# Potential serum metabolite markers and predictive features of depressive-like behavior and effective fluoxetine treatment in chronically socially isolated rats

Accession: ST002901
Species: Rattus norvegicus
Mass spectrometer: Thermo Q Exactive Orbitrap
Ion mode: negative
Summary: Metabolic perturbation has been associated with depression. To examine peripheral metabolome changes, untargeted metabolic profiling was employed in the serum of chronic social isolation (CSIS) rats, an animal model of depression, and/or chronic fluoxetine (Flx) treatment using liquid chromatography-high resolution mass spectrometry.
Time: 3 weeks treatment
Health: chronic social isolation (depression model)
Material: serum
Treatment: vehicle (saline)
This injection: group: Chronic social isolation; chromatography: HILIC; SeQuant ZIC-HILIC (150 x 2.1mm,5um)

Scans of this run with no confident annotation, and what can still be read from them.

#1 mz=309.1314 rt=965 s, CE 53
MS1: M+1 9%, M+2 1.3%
67.030|9.3[C3H3N2-] 80.039|18.8[C4H4N2-•] 87.050|8.6 93.047|32.3[C5H5N2-] 110.074|13.2[C5H8N3-] 137.037|14.4[C6H5N2O2-] 154.063|100.0[C6H8N3O2-] 255.858|9.9
Annotation: Best ion formula, uncertain: C12H17N6O4-.

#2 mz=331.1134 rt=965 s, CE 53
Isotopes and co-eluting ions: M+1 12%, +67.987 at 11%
56.897|7.4 62.077|6.8 67.030|17.5[C3H3N2-] 80.038|17.7[C4H4N2-•] 81.046|19.5[C4H5N2-] 93.046|76.5[C5H5N2-] 113.037|8.0 136.054|14.2[C8H8O2-•] 137.037|9.8[C6H5N2O2-] 154.063|100.0[C6H8N3O2-]
244.165|9.6 276.899|10.1 331.114|45.3[precursor]
Annotation: Best ion formula, uncertain: C12H16N6NaO4-. This ion alone may not settle the call.

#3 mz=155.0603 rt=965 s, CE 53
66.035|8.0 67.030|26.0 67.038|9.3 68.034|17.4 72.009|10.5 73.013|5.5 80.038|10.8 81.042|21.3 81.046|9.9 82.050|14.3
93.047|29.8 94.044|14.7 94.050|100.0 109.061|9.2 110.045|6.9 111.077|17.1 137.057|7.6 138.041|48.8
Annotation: Formula: undetermined. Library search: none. The spectrum may be mixed.

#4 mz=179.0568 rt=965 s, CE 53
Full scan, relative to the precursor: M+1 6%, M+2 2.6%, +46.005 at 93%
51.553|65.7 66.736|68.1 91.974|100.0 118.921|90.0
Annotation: Best ion formula, uncertain: C7H7N4O2-. This scan alone may not settle the call. Some main peaks are unassigned, so the spectrum may be mixed.

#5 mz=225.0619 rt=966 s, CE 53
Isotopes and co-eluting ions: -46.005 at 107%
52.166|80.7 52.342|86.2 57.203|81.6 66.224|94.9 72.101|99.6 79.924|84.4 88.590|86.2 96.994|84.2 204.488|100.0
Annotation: Best ion formula, uncertain: C8H9N4O4-. This ion alone may not settle the call. Some main peaks are unassigned, so the spectrum may be mixed.

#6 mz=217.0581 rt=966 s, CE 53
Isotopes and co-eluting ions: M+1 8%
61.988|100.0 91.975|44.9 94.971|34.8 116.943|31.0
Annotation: Best ion formula, uncertain: C7H13N4S2-. This scan alone may not settle the call. Some main peaks are unassigned, so the spectrum may be mixed.

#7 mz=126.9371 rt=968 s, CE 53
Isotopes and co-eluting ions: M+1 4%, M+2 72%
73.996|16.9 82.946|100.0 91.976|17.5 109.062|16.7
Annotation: Reads as inorganic or metal-containing ion.

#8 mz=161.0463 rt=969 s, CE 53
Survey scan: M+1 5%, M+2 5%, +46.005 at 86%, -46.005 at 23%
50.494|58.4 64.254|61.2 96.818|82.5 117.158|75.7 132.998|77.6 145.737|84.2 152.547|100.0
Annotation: Best ion formula, uncertain: C7H5N4O-. This ion alone may not settle the call. Some main peaks are unassigned, so the spectrum may be mixed.

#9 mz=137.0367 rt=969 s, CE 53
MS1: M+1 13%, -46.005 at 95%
66.035|14.7[C4H4N- loss of C2HNO2] 67.030|11.8[C3H3N2- loss of C3H2O2] 93.036|32.0 93.047|100.0[C5H5N2- loss of CO2] 137.037|10.9[precursor]
Annotation: Best ion formula, uncertain: C6H5N2O2-.

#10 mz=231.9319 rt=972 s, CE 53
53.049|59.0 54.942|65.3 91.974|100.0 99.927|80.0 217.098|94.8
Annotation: Reads as inorganic or metal-containing ion.

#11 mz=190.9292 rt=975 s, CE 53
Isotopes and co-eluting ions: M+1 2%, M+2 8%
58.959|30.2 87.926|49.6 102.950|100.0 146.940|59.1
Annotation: Reads as inorganic or metal-containing ion.

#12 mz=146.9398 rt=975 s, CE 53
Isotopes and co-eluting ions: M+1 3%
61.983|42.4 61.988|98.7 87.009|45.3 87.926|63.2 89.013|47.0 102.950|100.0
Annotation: Reads as inorganic or metal-containing ion. This scan alone may not settle the call.

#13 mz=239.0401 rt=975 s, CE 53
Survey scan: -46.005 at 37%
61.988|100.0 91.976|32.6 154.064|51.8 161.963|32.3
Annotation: Best ion formula, uncertain: C7H12N4NaS2-. This ion alone may not settle the call. Some main peaks are unassigned, so the spectrum may be mixed.

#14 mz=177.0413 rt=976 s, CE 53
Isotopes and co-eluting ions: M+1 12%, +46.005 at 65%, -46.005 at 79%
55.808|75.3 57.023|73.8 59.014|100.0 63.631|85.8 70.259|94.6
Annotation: Best ion formula, uncertain: C7H5N4O2-. This ion alone may not settle the call. Some main peaks are unassigned, so the spectrum may be mixed.

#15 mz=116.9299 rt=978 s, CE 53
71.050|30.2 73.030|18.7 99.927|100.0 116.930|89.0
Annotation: Reads as inorganic or metal-containing ion. This scan alone may not settle the call. The spectrum may be mixed.

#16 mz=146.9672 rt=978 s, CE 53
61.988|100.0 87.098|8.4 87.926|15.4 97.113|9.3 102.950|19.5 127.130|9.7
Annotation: Reads as inorganic or metal-containing ion. This scan alone may not settle the call. The spectrum may be mixed.

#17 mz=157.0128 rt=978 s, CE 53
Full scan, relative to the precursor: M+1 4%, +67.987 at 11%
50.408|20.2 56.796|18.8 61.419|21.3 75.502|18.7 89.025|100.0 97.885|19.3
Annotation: Best ion formula, uncertain: C5H2N4NaO-. This ion alone may not settle the call. Some main peaks are unassigned, so the spectrum may be mixed.

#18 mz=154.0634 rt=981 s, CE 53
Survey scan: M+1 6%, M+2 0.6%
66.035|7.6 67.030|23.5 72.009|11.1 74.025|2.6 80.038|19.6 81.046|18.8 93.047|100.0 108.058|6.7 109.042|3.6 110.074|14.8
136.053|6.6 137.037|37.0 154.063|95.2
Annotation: Precursor loses NH3 to 137.037, CO2 to 110.074. Formula: undetermined. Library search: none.

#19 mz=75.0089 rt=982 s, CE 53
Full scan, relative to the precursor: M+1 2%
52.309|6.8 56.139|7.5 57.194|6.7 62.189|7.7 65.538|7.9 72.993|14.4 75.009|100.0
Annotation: Ion formula C2H3O3-; adduct and structure open. This scan alone may not settle the call.

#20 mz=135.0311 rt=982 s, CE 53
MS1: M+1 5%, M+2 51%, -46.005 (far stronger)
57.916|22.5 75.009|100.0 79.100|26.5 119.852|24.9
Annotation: Ion formula C5H3N4O-; adduct and structure open. Some main peaks are unassigned, so the spectrum may be mixed.

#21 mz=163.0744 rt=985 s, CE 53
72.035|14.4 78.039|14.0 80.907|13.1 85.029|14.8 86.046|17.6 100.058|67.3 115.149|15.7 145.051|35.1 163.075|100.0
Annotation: Precursor loses C6H6 to 85.029. Formula: undetermined. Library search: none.

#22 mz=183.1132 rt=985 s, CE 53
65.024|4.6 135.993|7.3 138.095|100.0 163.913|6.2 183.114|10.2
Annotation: Best ion formula, uncertain: C9H15N2O2-. Some main peaks are unassigned, so the spectrum may be mixed.

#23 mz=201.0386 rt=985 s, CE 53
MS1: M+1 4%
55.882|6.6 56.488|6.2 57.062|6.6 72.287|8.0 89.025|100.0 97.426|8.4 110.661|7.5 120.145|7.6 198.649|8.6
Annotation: Best ion formula, uncertain: C7H6N4NaO2-. This ion alone may not settle the call.

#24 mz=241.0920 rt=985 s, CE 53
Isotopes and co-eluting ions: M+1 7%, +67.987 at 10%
53.792|6.3 55.175|7.3 62.821|6.4 91.666|7.7 93.273|6.6 104.286|7.9 123.617|8.6 131.084|100.0[C5H11N2O2-] 136.608|6.6 173.106|43.2[C6H13N4O2- loss of CHNaO2]
185.971|9.9
Annotation: Best ion formula, uncertain: C7H14N4NaO4-. This ion alone may not settle the call.

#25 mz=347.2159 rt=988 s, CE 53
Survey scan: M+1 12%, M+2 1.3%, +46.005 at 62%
50.539|8.3 63.294|9.6 64.197|8.8 64.359|8.5 82.231|9.8 91.977|11.6 104.594|11.7 131.084|100.0[C5H11N2O2-] 157.404|11.1 173.105|45.4[C6H13N4O2-]
Annotation: Best ion formula, uncertain: C12H27N8O4-. This ion alone may not settle the call.
